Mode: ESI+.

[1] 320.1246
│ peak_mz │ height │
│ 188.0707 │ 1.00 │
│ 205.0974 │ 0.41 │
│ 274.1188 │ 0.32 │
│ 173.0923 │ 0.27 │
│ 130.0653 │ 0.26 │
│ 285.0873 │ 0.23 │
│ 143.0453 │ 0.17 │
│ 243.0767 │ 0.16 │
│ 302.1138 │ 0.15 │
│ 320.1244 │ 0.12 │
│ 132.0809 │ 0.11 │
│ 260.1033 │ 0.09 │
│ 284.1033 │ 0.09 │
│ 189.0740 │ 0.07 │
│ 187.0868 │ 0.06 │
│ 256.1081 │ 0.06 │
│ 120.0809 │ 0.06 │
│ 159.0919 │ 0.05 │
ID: Tentatively aspartyltryptophan, NC(CC(=O)O)C(=O)NC(Cc1c[nH]c2ccccc12)C(=O)O or a related isomer (C15H17N3O5, [M+H]+). Class: Carboxylic acids and derivatives. Observed at 1.8 min.
Ranked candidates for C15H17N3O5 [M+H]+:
  aspartyltryptophan, NC(CC(=O)O)C(=O)NC(Cc1c[nH]c2ccccc12)C(=O)O (55%)
  NC(CC(=O)NC(Cc1c[nH]c2ccccc12)C(=O)O)C(=O)O (4%)
  other (41%)
Assigned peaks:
  130.0653: C9H8N+
  132.0809: C9H10N+
  143.0453: C5H7N2O3+
  159.0919: C10H11N2+
  173.0923: C7H13N2O3+
  187.0868: C11H11N2O+
  188.0707: C11H10NO2+
  205.0974: C11H13N2O2+
  243.0767: C13H11N2O3+
  256.1081: C14H14N3O2+
  260.1033: C13H14N3O3+
  274.1188: C14H16N3O3+
  284.1033: C15H14N3O3+
  285.0873: C15H13N2O4+
  302.1138: C15H16N3O4+
  320.1244: C15H18N3O5+ (precursor)

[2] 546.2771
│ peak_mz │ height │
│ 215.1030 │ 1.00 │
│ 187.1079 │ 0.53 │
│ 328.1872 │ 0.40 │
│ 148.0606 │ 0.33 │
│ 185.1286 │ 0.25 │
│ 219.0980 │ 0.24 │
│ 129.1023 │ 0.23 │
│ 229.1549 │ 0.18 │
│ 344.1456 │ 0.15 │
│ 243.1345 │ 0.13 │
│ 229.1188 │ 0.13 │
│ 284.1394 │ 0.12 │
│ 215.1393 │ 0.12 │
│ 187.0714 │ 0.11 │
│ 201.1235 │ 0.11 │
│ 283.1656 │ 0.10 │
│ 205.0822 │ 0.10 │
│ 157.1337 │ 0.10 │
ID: Tentative composition C23H40N5O10+. Another ion of the same compound would help confirm this. Observed at 1.7 min.
Assigned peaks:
  148.0606: C5H10NO4+
  157.1337: C8H17N2O+
  185.1286: C9H17N2O2+
  187.0714: C7H11N2O4+
  187.1079: C8H15N2O3+
  201.1235: C9H17N2O3+
  205.0822: C7H13N2O5+
  215.1030: C9H15N2O4+
  215.1393: C10H19N2O3+
  219.0980: C8H15N2O5+
  229.1188: C10H17N2O4+
  229.1549: C11H21N2O3+
  243.1345: C11H19N2O4+
  283.1656: C14H23N2O4+
  284.1394: C16H18N3O2+
  328.1872: C15H26N3O5+
  344.1456: C14H22N3O7+

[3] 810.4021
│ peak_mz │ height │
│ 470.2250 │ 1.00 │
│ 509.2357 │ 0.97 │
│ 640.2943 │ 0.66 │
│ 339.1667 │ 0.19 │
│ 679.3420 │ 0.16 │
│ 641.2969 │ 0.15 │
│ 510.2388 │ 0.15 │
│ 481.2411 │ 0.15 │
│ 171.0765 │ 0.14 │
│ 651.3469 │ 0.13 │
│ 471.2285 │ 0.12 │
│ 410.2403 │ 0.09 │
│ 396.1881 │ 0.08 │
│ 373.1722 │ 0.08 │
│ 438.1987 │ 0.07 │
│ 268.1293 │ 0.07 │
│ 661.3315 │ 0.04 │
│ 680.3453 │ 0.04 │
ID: Tentative composition C35H56N9O13+. Observed at 2.0 min.
Assigned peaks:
  171.0765: C7H11N2O3+
  268.1293: C12H18N3O4+
  640.2943: C27H42N7O11+

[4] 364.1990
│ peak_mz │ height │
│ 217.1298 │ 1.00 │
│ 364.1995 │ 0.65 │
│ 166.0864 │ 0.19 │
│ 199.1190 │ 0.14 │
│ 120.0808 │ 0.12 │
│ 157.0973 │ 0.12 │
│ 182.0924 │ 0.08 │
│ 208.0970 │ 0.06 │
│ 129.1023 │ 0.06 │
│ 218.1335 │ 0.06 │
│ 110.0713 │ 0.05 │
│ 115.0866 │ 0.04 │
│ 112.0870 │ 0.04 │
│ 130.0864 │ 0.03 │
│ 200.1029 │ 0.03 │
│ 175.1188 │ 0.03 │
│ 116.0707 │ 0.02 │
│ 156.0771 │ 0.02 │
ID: Tentatively CC(=O)NC(CCCN=C(N)N)C(=O)NC(Cc1ccccc1)C(=O)O or a related isomer (C17H25N5O4, [M+H]+). Class: Polypeptides. Observed at 1.9 min.
Ranked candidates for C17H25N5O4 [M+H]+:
  CC(=O)NC(CCCN=C(N)N)C(=O)NC(Cc1ccccc1)C(=O)O (41%)
  other (59%)
Assigned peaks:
  110.0713: C5H8N3+
  115.0866: C5H11N2O+
  157.0973: C7H13N2O2+
  166.0864: C9H12NO2+
  182.0924: C8H12N3O2+
  199.1190: C8H15N4O2+
  208.0970: C11H14NO3+
  217.1298: C8H17N4O3+
  364.1995: C17H26N5O4+ (precursor)

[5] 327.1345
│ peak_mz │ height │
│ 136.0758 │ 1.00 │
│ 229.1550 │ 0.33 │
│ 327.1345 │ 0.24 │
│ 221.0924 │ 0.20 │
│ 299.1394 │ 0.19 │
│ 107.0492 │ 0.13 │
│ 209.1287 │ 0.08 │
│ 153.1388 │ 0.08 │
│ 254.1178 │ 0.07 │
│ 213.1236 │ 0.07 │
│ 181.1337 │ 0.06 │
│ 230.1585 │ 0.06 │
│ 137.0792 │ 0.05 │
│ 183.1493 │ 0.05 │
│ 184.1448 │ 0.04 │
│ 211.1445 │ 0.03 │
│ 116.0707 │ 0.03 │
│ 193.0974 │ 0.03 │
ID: Tentatively O=C1NC(Cc2ccc(O)cc2)C(=O)NC1Cc1ccc(O)cc1 or a related isomer (C18H18N2O4, [M+H]+). Observed at 1.7 min.
Ranked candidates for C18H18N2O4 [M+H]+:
  O=C1NC(Cc2ccc(O)cc2)C(=O)NC1Cc1ccc(O)cc1 (67%)
  other (33%)
Assigned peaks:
  107.0492: C7H7O+
  136.0758: C8H10NO+
  221.0924: C11H13N2O3+
  254.1178: C16H16NO2+
  299.1394: C17H19N2O3+
  327.1345: C18H19N2O4+ (precursor)

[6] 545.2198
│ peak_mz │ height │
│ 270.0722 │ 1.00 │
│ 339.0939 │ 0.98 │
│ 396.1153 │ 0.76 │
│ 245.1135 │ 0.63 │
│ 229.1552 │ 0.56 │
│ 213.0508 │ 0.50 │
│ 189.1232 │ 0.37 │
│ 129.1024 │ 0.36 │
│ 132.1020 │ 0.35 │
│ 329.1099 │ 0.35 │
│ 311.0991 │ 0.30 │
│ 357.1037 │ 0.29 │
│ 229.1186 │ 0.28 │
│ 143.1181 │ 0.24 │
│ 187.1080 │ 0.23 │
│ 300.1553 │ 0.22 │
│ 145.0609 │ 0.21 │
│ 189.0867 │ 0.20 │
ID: C21H33N6O11+; most likely C21H32N6O11 as [M+H]+. No structure assigned. Observed at 1.7 min.
Assigned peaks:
  132.1020: C6H14NO2+
  143.1181: C7H15N2O+
  145.0609: C5H9N2O3+
  187.1080: C8H15N2O3+
  189.0867: C7H13N2O4+
  189.1232: C8H17N2O3+
  213.0508: C8H9N2O5+
  229.1186: C10H17N2O4+
  229.1552: C11H21N2O3+
  245.1135: C10H17N2O5+
  270.0722: C10H12N3O6+
  300.1553: C13H22N3O5+
  311.0991: C12H15N4O6+
  329.1099: C12H17N4O7+
  339.0939: C13H15N4O7+
  357.1037: C13H17N4O8+
  396.1153: C15H18N5O8+

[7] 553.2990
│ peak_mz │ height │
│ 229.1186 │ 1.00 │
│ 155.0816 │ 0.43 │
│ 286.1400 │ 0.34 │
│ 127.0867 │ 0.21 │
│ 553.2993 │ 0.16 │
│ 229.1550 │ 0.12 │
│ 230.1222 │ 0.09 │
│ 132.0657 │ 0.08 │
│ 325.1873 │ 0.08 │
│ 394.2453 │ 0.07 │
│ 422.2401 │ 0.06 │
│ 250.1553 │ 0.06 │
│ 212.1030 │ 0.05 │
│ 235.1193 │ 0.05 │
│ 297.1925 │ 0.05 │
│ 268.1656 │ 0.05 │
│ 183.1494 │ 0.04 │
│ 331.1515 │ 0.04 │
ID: C25H41N6O8+; most likely C25H40N6O8 as [M+H]+. No structure assigned. Class: Polypeptides. Observed at 1.7 min.
Assigned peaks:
  127.0867: C6H11N2O+
  132.0657: C5H10NO3+
  155.0816: C7H11N2O2+
  183.1494: C10H19N2O+
  212.1030: C9H14N3O3+
  229.1186: C10H17N2O4+
  229.1550: C11H21N2O3+
  235.1193: C11H15N4O2+
  250.1553: C13H20N3O2+
  268.1656: C13H22N3O3+
  286.1400: C12H20N3O5+
  297.1925: C14H25N4O3+
  325.1873: C15H25N4O4+
  422.2401: C20H32N5O5+
  553.2993: C25H41N6O8+ (precursor)

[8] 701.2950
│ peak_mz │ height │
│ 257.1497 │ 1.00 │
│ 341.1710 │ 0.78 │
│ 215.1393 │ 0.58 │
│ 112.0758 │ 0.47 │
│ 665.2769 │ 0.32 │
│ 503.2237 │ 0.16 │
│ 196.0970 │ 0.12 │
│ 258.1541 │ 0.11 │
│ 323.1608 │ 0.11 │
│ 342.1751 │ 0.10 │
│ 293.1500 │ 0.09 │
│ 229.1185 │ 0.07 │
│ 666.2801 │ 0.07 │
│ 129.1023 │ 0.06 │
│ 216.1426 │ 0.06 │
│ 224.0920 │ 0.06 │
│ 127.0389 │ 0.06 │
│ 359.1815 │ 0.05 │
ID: Small ions: 127.0389 C6H7O3+, 112.0758 C6H10NO+. Tentative formulas, best first: C32H49N2O13S+ (score 0.14, explains 96%). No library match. Observed at 2.0 min.

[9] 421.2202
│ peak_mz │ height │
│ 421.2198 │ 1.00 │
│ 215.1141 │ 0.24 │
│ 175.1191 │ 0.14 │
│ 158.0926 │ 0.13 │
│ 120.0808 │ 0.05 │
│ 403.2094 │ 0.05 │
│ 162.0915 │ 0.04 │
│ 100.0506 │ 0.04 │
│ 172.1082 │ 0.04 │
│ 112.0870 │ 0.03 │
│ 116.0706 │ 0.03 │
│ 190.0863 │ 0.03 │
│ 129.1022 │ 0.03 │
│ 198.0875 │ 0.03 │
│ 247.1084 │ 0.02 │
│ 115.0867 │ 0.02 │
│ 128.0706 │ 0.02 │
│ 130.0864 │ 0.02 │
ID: Mass differences fit H2O to 403.2094. Tentative formulas, best first: C19H29N6O5+ (score 0.51, explains 97%). The first would be C19H28N6O5 as [M+H]+. If C19H29N6O5+: main product ions: 403.2094 C19H27N6O4+, 247.1084 C13H15N2O3+, 215.1141 C8H15N4O3+, 198.0875 C8H12N3O3+, 190.0863 C11H12NO2+, 175.1191 C6H15N4O2+, 172.1082 C7H14N3O2+, 162.0915 C10H12NO+, 158.0926 C6H12N3O2+, 130.0864 C6H12NO2+, 128.0706 C6H10NO2+, 116.0706 C5H10NO2+, 115.0867 C5H11N2O+, 112.0870 C5H10N3+, 100.0506 C3H6N3O+. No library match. Observed at 1.8 min.

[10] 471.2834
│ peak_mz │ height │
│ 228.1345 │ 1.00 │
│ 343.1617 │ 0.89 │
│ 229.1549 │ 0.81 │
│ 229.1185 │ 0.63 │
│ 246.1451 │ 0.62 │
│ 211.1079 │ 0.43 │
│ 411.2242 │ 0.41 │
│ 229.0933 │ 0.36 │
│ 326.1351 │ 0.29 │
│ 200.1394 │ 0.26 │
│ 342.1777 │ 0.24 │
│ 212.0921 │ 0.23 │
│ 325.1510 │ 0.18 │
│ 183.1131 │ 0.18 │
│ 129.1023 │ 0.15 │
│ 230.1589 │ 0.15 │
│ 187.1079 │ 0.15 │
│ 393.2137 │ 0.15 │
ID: Formula: undetermined. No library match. Observed at 1.7 min.

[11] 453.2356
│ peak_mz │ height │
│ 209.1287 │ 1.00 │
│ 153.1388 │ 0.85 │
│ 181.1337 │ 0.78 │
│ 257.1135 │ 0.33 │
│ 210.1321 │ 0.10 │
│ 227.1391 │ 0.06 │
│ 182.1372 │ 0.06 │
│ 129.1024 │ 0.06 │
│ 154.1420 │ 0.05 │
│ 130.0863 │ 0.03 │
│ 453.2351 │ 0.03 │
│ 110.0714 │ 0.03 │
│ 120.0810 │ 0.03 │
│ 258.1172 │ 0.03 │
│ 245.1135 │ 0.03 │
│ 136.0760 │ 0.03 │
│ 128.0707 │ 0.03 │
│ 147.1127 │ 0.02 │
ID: C21H33N4O7+; most likely C21H32N4O7 as [M+H]+. No structure assigned. Observed at 1.8 min.
Assigned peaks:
  153.1388: C9H17N2+
  181.1337: C10H17N2O+
  209.1287: C11H17N2O2+
  227.1391: C11H19N2O3+
  257.1135: C11H17N2O5+
  453.2351: C21H33N4O7+ (precursor)

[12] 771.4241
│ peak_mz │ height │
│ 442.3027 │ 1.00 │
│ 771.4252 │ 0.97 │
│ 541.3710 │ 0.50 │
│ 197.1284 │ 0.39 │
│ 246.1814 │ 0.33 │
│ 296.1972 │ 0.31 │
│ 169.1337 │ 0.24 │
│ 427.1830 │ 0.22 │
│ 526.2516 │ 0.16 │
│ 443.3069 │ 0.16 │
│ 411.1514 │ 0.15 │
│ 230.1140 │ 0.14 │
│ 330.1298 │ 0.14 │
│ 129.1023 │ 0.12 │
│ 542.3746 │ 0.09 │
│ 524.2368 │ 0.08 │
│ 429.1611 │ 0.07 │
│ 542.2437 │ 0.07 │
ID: C34H59N8O12+; most likely C34H58N8O12 as [M+H]+. No structure assigned. This scan alone may not settle the call. Observed at 1.9 min.
Assigned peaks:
  169.1337: C9H17N2O+
  197.1284: C10H17N2O2+
  230.1140: C9H16N3O4+
  246.1814: C11H24N3O3+
  296.1972: C15H26N3O3+
  330.1298: C13H20N3O7+
  429.1611: C17H25N4O9+
  524.2368: C23H34N5O9+
  526.2516: C23H36N5O9+
  542.2437: C18H36N7O12+
  771.4252: C34H59N8O12+ (precursor)

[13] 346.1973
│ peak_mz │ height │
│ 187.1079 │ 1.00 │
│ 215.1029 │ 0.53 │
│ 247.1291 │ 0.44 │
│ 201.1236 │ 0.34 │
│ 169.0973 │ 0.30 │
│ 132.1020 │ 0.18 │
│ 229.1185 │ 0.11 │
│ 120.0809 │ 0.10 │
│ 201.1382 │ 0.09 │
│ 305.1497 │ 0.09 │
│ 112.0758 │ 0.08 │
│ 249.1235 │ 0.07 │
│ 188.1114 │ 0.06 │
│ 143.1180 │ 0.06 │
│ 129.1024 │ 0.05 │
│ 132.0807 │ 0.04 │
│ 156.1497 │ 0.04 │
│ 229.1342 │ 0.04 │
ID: Tentatively Ile-Asp-Val, CCC(C)C(N)C(=O)NC(CC(=O)O)C(=O)NC(C(=O)O)C(C)C or a related isomer (C15H27N3O6, [M+H]+). Class: Polypeptides. Observed at 2.0 min.
Assigned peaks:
  112.0758: C6H10NO+
  132.0807: C9H10N+
  132.1020: C6H14NO2+
  143.1180: C7H15N2O+
  156.1497: C8H18N3+
  169.0973: C8H13N2O2+
  187.1079: C8H15N2O3+
  201.1236: C9H17N2O3+
  201.1382: C13H17N2+
  215.1029: C9H15N2O4+
  229.1185: C10H17N2O4+
  229.1342: C14H17N2O+
  247.1291: C10H19N2O5+
  249.1235: C13H17N2O3+

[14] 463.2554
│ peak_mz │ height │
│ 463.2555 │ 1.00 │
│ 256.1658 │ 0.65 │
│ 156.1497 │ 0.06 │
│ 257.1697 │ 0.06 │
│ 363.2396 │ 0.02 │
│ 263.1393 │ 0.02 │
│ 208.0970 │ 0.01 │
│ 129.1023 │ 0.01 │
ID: Tentative composition C23H35N4O6+. This scan alone may not settle the call. Observed at 2.1 min.
Assigned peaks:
  156.1497: C8H18N3+
  256.1658: C12H22N3O3+
  463.2555: C23H35N4O6+ (precursor)

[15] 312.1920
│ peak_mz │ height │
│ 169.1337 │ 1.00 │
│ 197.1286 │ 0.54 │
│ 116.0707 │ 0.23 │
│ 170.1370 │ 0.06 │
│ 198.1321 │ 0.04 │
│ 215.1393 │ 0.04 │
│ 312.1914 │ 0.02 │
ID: Tentatively Pro-Val-Pro, CC(C)C(NC(=O)C1CCCN1)C(=O)N1CCCC1C(=O)O or a related isomer (C15H25N3O4, [M+H]+). Class: Carboxylic acids and derivatives. Observed at 1.8 min.
Ranked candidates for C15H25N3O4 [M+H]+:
  Pro-Val-Pro, CC(C)C(NC(=O)C1CCCN1)C(=O)N1CCCC1C(=O)O (30%)
  Val-pro-pro, CC(C)C(N)C(=O)N1CCCC1C(=O)N1CCCC1C(=O)O (11%)
  other (59%)
Assigned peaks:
  116.0707: C5H10NO2+
  169.1337: C9H17N2O+
  197.1286: C10H17N2O2+
  312.1914: C15H26N3O4+ (precursor)

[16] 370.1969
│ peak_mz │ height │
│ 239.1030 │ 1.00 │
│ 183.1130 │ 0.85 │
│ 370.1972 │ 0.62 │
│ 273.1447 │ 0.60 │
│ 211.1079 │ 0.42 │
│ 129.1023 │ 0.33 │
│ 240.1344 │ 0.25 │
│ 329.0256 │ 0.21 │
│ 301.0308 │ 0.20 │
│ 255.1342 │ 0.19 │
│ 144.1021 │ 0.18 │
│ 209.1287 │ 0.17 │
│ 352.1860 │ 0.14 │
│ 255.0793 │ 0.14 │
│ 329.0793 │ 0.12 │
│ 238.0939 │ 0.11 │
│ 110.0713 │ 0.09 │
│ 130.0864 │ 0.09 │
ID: C17H28N3O6+; most likely C17H27N3O6 as [M+H]+. No structure assigned. Observed at 1.7 min.
Assigned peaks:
  110.0713: C5H8N3+
  130.0864: C6H12NO2+
  144.1021: C7H14NO2+
  183.1130: C9H15N2O2+
  209.1287: C11H17N2O2+
  211.1079: C10H15N2O3+
  239.1030: C11H15N2O4+
  240.1344: C11H18N3O3+
  255.1342: C12H19N2O4+
  273.1447: C12H21N2O5+
  352.1860: C17H26N3O5+
  370.1972: C17H28N3O6+ (precursor)

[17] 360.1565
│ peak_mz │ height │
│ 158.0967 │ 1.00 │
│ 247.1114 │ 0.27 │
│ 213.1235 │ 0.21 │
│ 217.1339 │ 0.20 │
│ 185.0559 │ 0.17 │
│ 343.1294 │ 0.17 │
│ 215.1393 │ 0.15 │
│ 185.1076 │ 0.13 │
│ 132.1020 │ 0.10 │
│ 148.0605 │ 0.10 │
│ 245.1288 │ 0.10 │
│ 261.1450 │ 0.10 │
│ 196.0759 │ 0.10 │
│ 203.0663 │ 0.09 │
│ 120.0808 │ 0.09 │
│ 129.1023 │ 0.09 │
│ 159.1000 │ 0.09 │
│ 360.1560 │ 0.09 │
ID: Mass differences fit NH3 to 343.1294. Tentative formulas, best first: C18H22N3O5+ (score 0.71, explains 96%). The first would be C18H21N3O5 as [M+H]+. If C18H22N3O5+: assigned ions: 343.1294 C18H19N2O5+, 245.1288 C14H17N2O2+, 217.1339 C13H17N2O+, 213.1235 C10H17N2O3+, 203.0663 C7H11N2O5+, 196.0759 C13H10NO+, 185.1076 C12H13N2+, 185.0559 C7H9N2O4+, 158.0967 C11H12N+, 148.0605 C5H10NO4+, 132.1020 C6H14NO2+. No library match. Observed at 2.0 min.

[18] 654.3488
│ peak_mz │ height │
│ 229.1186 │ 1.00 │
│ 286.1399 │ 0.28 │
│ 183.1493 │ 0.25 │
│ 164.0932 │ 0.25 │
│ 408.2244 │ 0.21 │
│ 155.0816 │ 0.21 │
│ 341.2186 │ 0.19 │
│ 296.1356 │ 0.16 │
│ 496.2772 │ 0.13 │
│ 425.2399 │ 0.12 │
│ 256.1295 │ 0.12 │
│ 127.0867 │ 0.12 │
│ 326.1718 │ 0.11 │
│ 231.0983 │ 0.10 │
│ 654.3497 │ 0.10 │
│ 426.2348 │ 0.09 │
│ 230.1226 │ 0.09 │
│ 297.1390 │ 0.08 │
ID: C29H48N7O10+; most likely C29H47N7O10 as [M+H]+. No structure assigned. Class: Polypeptides. Observed at 2.0 min.
Assigned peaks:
  127.0867: C6H11N2O+
  155.0816: C7H11N2O2+
  164.0932: C7H10N5+
  183.1493: C10H19N2O+
  229.1186: C10H17N2O4+
  256.1295: C11H18N3O4+
  286.1399: C12H20N3O5+
  296.1356: C12H18N5O4+
  496.2772: C23H38N5O7+
  654.3497: C29H48N7O10+ (precursor)

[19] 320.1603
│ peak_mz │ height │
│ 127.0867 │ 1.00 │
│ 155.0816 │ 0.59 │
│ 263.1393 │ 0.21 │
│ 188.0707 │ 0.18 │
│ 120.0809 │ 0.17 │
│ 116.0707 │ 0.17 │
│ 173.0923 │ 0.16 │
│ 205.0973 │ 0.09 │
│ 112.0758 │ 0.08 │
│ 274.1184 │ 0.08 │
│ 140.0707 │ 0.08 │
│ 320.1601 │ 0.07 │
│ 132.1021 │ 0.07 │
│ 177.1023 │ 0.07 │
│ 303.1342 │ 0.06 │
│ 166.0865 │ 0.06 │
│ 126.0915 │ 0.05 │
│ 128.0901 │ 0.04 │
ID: [M+H]+ of C16H21N3O4; probably Gly-Pro-Phe, NCC(=O)N1CCCC1C(=O)NC(Cc1ccccc1)C(=O)O or a near isomer. Class: Polypeptides. Observed at 2.0 min.
Ranked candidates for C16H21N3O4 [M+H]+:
  Gly-Pro-Phe, NCC(=O)N1CCCC1C(=O)NC(Cc1ccccc1)C(=O)O (71%)
  other (29%)
Assigned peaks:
  112.0758: C6H10NO+
  116.0707: C5H10NO2+
  126.0915: C7H12NO+
  127.0867: C6H11N2O+
  132.1021: C6H14NO2+
  140.0707: C7H10NO2+
  155.0816: C7H11N2O2+
  166.0865: C9H12NO2+
  173.0923: C7H13N2O3+
  177.1023: C10H13N2O+
  188.0707: C11H10NO2+
  205.0973: C11H13N2O2+
  263.1393: C14H19N2O3+
  274.1184: C14H16N3O3+
  303.1342: C16H19N2O4+
  320.1601: C16H22N3O4+ (precursor)

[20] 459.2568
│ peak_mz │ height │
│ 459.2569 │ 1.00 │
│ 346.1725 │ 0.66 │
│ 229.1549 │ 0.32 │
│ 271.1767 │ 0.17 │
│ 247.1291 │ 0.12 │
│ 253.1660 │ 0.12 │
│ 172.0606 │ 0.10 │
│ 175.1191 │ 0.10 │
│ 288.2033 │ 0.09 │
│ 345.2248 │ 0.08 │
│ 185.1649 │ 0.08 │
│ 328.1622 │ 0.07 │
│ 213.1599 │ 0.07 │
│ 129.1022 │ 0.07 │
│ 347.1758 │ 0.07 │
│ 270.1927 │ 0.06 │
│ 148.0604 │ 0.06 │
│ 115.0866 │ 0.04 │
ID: Tentative formulas, best first: C19H35N6O7+ (score 0.59, explains 96%). The first would be C19H34N6O7 as [M+H]+. If C19H35N6O7+: assigned ions: 346.1725 C13H24N5O6+, 345.2248 C14H29N6O4+, 328.1622 C13H22N5O5+, 288.2033 C12H26N5O3+, 271.1767 C12H23N4O3+, 270.1927 C12H24N5O2+, 253.1660 C12H21N4O2+, 247.1291 C10H19N2O5+, 229.1549 C11H21N2O3+, 213.1599 C11H21N2O2+, 185.1649 C10H21N2O+, 175.1191 C6H15N4O2+, 172.0606 C7H10NO4+, 148.0604 C5H10NO4+, 115.0866 C5H11N2O+. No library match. Observed at 1.8 min.

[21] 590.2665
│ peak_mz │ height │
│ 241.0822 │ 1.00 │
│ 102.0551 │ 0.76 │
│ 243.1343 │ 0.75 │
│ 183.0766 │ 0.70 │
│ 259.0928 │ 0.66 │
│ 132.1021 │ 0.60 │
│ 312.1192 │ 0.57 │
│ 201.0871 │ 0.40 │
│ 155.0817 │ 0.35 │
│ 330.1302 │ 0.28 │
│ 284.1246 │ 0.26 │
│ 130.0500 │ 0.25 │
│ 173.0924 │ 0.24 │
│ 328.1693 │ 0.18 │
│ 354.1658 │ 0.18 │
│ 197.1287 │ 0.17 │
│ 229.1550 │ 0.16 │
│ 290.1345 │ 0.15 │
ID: Small ions: 173.0924 C7H13N2O3+, 155.0817 C7H11N2O2+, 132.1021 C6H14NO2+, 130.0500 C5H8NO3+, 102.0551 C4H8NO2+. Tentative formulas, best first: C24H40N5O12+ (score 0.12, explains 96%). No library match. Observed at 1.7 min.

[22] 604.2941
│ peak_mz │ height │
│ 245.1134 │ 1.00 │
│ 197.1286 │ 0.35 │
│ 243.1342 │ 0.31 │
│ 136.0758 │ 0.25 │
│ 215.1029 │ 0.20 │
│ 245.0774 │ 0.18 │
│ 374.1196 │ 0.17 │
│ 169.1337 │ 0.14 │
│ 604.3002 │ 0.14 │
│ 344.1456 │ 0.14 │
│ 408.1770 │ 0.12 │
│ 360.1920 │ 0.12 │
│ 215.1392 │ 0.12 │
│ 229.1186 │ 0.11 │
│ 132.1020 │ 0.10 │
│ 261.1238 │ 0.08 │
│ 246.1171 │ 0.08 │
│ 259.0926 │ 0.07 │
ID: Small ions: 169.1337 C9H17N2O+, 136.0758 C8H10NO+, 132.1020 C6H14NO2+. Commonly read as 136.0758 (tyrosine immonium), though other structures fit. Tentative formulas, best first: C24H42N7O11+ (score 0.16, explains 97%). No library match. Observed at 2.0 min.

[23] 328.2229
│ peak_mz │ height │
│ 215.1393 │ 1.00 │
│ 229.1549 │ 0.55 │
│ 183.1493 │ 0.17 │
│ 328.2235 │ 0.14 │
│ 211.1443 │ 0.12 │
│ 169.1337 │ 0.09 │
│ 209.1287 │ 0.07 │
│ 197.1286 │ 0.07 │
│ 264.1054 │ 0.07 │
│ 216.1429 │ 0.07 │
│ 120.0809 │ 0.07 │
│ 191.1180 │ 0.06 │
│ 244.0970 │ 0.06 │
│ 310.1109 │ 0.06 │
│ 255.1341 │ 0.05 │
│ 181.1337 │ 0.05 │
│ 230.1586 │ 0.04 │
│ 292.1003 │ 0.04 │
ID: Tentatively CCC(C)C(NC(=O)C1CCCN1C(=O)C(N)C(C)C)C(=O)O or a related isomer (C16H29N3O4, [M+H]+). Observed at 1.9 min.
Ranked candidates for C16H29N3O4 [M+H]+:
  Ile-Pro-Val, CCC(C)C(N)C(=O)N1CCCC1C(=O)NC(C(=O)O)C(C)C (28%)
  Leu-Pro-Val, CC(C)CC(N)C(=O)N1CCCC1C(=O)NC(C(=O)O)C(C)C (14%)
  Diprotin B, CC(C)CC(NC(=O)C1CCCN1C(=O)C(N)C(C)C)C(=O)O (8%)
  CCC(C)C(NC(=O)C1CCCN1C(=O)C(N)C(C)C)C(=O)O (6%)
  other (44%)
Assigned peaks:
  169.1337: C9H17N2O+
  181.1337: C10H17N2O+
  183.1493: C10H19N2O+
  197.1286: C10H17N2O2+
  209.1287: C11H17N2O2+
  211.1443: C11H19N2O2+
  215.1393: C10H19N2O3+
  229.1549: C11H21N2O3+
  255.1341: C12H19N2O4+
  328.2235: C16H30N3O4+ (precursor)

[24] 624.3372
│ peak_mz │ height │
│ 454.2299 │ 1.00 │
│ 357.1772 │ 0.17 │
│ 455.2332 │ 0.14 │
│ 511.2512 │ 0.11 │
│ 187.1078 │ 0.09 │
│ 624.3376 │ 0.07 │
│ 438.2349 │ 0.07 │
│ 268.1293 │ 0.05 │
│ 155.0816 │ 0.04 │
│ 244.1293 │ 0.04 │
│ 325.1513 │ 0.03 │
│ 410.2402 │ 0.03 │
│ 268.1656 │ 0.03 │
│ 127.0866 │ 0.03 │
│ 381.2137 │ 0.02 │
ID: Tentative composition C28H46N7O9+. Observed at 1.9 min.
Assigned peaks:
  187.1078: C8H15N2O3+
  268.1293: C12H18N3O4+
  357.1772: C15H25N4O6+
  438.2349: C20H32N5O6+
  454.2299: C20H32N5O7+
  511.2512: C22H35N6O8+
  624.3376: C28H46N7O9+ (precursor)

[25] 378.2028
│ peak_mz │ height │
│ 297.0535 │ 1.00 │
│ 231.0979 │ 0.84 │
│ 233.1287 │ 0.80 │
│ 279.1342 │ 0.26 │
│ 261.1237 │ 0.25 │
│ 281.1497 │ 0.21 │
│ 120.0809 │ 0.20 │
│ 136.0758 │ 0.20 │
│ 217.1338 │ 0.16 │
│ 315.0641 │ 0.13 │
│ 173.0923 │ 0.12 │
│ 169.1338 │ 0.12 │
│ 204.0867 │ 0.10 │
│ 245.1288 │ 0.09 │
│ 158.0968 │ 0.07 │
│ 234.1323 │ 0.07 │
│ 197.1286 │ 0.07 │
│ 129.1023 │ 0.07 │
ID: Ion formula C19H28N3O5+; adduct and structure open. Observed at 1.8 min.
Assigned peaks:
  136.0758: C8H10NO+
  158.0968: C11H12N+
  169.1338: C9H17N2O+
  173.0923: C7H13N2O3+
  197.1286: C10H17N2O2+
  204.0867: C8H14NO5+
  217.1338: C13H17N2O+
  231.0979: C9H15N2O5+
  233.1287: C13H17N2O2+
  245.1288: C14H17N2O2+
  261.1237: C14H17N2O3+
  279.1342: C14H19N2O4+
  281.1497: C14H21N2O4+

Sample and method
Sample origin: Roseateles sp. YR242
Acquired on: Q Exactive
Study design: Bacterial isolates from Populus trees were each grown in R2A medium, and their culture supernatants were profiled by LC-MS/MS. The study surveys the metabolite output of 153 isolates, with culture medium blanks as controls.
Extract: methanol-water (1:1)
Medium: R2A
Strain: Roseateles sp. YR242
Method: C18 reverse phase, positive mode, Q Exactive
Material: culture supernatant
Data set: Populus trees 153 microbial isolates
